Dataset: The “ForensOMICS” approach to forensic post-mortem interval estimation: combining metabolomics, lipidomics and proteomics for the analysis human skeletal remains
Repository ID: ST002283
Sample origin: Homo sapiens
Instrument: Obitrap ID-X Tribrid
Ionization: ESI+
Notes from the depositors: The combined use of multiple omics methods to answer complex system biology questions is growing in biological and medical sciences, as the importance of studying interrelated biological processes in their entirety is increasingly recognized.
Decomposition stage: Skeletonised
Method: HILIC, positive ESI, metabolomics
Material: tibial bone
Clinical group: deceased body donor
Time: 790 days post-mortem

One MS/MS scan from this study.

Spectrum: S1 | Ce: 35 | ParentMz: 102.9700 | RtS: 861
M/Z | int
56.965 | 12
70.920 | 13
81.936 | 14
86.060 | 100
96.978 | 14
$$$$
Mass differences fit CH2O2 to 56.965.
